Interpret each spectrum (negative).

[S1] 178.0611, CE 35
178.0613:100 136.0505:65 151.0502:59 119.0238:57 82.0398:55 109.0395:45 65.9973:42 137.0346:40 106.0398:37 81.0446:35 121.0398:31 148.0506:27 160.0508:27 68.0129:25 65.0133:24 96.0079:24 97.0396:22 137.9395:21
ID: Best ion formula, uncertain: C8H8N3O2-. A better scan would help confirm this. It comes off at 1367 s.

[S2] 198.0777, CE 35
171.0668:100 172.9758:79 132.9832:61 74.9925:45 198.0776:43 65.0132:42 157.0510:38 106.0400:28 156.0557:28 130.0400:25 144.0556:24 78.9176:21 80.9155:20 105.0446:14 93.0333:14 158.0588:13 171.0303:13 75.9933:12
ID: Precursor loses HCN to 171.0668. Small ions: 171.0668 C8H11O4-, 157.0510 C7H9O4-. It comes off at 1368 s.

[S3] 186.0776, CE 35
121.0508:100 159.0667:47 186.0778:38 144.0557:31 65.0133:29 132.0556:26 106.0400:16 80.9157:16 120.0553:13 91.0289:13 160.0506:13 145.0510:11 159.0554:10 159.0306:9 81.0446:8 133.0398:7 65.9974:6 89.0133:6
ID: The ion is C9H8N5-. A better scan would help confirm this. It comes off at 1370 s.

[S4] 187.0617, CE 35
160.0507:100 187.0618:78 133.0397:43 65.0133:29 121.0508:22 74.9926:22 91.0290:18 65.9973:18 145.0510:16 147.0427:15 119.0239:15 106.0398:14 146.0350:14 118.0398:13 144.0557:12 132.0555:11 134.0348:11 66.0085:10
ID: Precursor loses HCN to 160.0507, C2H2O to 145.0510, HNCO to 144.0557. Small ions: 145.0510 C6H9O4-. It comes off at 1371 s.

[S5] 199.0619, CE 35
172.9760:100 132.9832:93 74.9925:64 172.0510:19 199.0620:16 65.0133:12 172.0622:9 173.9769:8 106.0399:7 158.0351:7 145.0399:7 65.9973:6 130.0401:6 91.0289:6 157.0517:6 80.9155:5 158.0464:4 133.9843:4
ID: Unknown. The spectrum may be mixed. It comes off at 1371 s.

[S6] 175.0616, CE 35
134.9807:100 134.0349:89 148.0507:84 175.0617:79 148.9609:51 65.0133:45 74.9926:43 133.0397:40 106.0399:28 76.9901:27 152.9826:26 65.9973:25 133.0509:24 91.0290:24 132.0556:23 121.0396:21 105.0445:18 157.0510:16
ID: Best ion formula, uncertain: C7H11O5-. Much of the strong signal is not assigned to this ion. It comes off at 1373 s.

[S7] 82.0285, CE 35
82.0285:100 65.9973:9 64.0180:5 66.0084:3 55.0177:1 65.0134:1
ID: Precursor loses H2O to 64.0180, HCN to 55.0177. It comes off at 1376 s.

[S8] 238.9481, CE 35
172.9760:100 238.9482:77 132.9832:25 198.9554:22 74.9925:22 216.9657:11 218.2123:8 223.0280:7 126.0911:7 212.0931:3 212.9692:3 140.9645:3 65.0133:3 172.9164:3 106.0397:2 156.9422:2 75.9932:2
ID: Likely inorganic or metal-containing ion. It comes off at 1377 s.

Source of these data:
Mass spectrometer: Q Exactive
Study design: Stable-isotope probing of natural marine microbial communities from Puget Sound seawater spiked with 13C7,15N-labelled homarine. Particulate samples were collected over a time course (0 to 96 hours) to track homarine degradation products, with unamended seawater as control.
Run details: dose: 90 nM; method: HILIC negative mode DDA; time: 48 hours; treatment: 13C7,15N-labelled homarine; material: marine particulate matter on filter; latitude and longitude as deposited: 48.15 N, 123.01 W; setting: Puget Sound seawater, 8 m depth, summer
Project: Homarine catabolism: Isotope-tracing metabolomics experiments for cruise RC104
